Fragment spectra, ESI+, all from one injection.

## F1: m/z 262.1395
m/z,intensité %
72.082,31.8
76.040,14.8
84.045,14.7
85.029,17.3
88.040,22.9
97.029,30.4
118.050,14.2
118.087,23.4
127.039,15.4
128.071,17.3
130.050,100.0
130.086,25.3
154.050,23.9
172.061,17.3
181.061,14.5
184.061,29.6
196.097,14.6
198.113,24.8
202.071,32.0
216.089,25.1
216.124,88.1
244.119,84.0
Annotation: Ion formula probably C10H20N3O5+. Another ion of the same compound would help confirm this. (p = 0.74). tR 106 s.
Peak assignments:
- m/z 72.082 C4H10N+ (C6H10N2O5 lost)
- m/z 76.040 C2H6NO2+ (C8H14N2O3 lost)
- m/z 84.045 C4H6NO+ (C6H14N2O4 lost)
- m/z 85.029 C4H5O2+ (C6H15N3O3 lost)
- m/z 88.040 C3H6NO2+ (C7H14N2O3 lost)
- m/z 97.029 C5H5O2+ (C5H15N3O3 lost)
- m/z 118.050 C4H8NO3+ (C6H12N2O2 lost)
- m/z 118.087 C5H12NO2+ (C5H8N2O3 lost)
- m/z 127.039 C6H7O3+ (C4H13N3O2 lost)
- m/z 128.071 C6H10NO2+ (C4H10N2O3 lost)
- m/z 130.050 C5H8NO3+ (C5H12N2O2 lost)
- m/z 130.086 C6H12NO2+ (C4H8N2O3 lost)
- m/z 154.050 C7H8NO3+ (C3H12N2O2 lost)
- m/z 172.061 C7H10NO4+ (C3H10N2O lost)
- m/z 181.061 C8H9N2O3+ (C2H11NO2 lost)
- m/z 184.061 C8H10NO4+ (C2H10N2O lost)
- m/z 202.071 C8H12NO5+ (C2H8N2 lost)

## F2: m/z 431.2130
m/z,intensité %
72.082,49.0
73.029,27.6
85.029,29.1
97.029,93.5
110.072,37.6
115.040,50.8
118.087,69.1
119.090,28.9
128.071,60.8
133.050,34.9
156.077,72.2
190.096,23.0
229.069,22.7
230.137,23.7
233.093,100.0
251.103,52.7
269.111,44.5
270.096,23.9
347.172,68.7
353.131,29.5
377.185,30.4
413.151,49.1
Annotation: Small ions: 156.077 C6H10N3O2+, 133.050 C5H9O4+, 128.071 C6H10NO2+, 118.087 C5H12NO2+, 115.040 C5H7O3+, 110.072 C5H8N3+, 97.029 C5H5O2+, 85.029 C4H5O2+, 72.082 C4H10N+. Often a marker: 110.072 (histidine immonium); isomers are possible. No confident formula. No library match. tR 107 s.

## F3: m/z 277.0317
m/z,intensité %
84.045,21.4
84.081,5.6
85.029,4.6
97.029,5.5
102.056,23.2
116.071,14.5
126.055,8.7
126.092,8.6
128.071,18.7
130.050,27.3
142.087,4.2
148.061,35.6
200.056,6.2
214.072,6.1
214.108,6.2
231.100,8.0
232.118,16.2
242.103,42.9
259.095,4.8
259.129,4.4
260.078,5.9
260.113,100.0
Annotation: Ion formula probably C11H10NaO7+. Another ion of the same compound would help confirm this. Much of the strong signal is not assigned to this ion. tR 110 s.

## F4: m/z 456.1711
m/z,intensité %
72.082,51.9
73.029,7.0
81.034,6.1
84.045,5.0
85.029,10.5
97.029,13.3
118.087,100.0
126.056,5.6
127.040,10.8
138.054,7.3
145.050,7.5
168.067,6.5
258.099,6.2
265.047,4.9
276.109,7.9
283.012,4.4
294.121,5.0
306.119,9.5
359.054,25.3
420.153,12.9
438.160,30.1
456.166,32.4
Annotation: C17H30NO13+; most likely C17H29NO13 as [M+H]+. No structure assigned. (p = 0.83). tR 110 s.
Peak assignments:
- m/z 72.082 C4H10N+
- m/z 73.029 C3H5O2+
- m/z 81.034 C5H5O+
- m/z 84.045 C4H6NO+
- m/z 85.029 C4H5O2+
- m/z 97.029 C5H5O2+
- m/z 118.087 C5H12NO2+
- m/z 126.056 C6H8NO2+
- m/z 127.040 C6H7O3+
- m/z 145.050 C6H9O4+
- m/z 168.067 C8H10NO3+
- m/z 276.109 C11H18NO7+ (C6H12O6 lost)
- m/z 306.119 C12H20NO8+ (C5H10O5 lost)
- m/z 420.153 C17H26NO11+ (2 H2O lost)

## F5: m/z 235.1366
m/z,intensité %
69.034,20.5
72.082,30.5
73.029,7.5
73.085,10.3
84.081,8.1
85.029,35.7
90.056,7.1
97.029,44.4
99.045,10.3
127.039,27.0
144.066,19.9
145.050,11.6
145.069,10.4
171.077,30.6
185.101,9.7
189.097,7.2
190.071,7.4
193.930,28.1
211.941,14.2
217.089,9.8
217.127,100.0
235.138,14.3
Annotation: C10H20NO5+; most likely C10H19NO5 as [M+H]+. No structure assigned. The selected precursor is its M+1 isotope peak. (p = 0.72). tR 111 s.

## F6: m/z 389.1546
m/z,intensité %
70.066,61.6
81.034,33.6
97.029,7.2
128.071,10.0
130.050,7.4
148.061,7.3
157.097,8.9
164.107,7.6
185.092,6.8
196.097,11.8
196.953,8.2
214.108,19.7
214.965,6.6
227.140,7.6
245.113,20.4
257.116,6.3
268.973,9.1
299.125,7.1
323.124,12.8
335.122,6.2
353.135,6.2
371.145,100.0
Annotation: Mass differences fit H2O to 371.145. Small ions: 130.050 C5H8NO3+, 128.071 C6H10NO2+, 97.029 C5H5O2+, 81.034 C5H5O+, 70.066 C4H8N+. Often a marker: 70.066 (proline immonium); isomers are possible. No confident formula. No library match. tR 112 s.

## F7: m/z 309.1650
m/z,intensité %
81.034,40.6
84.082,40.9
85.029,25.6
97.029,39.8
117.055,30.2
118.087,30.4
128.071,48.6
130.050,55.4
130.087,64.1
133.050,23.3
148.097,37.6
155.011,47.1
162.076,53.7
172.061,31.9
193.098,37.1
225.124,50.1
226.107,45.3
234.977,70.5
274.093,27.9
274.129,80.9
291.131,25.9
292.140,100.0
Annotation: Ion formula probably C12H25N2O7+. (p = 0.66). tR 112 s.
Peak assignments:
- m/z 81.034 C5H5O+
- m/z 84.082 C5H10N+
- m/z 85.029 C4H5O2+
- m/z 97.029 C5H5O2+
- m/z 117.055 C5H9O3+ (C7H16N2O4 lost)
- m/z 118.087 C5H12NO2+ (C7H13NO5 lost)
- m/z 128.071 C6H10NO2+ (C6H15NO5 lost)
- m/z 130.050 C5H8NO3+ (C7H17NO4 lost)
- m/z 130.087 C6H12NO2+ (C6H13NO5 lost)
- m/z 133.050 C5H9O4+ (C7H16N2O3 lost)
- m/z 148.097 C6H14NO3+ (C6H11NO4 lost)
- m/z 162.076 C6H12NO4+ (C6H13NO3 lost)
- m/z 193.098 C10H13N2O2+ (C2H12O5 lost)
- m/z 225.124 C11H17N2O3+ (CH8O4 lost)
- m/z 274.129 C12H20NO6+ (H2O + NH3 lost)
- m/z 292.140 C12H22NO7+ (NH3 lost)

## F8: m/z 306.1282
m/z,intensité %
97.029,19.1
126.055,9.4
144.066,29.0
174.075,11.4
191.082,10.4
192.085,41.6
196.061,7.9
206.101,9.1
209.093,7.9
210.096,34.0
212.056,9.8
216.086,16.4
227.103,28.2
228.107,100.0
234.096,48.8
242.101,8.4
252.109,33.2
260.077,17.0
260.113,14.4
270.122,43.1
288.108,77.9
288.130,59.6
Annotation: Small ions: 144.066 C6H10NO3+, 126.055 C6H8NO2+, 97.029 C5H5O2+. No confident formula. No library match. tR 112 s.

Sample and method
Source given for the study: cereal vinegar sediment (food)
Instrument: Q Exactive HF-X
Material: cereal vinegar sediment
Method: positive mode, HSS T3, Q Exactive HF-X
Extract: 80% methanol
Project: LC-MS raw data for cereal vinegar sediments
Keywords: cereal vinegar sediment, LC-MS
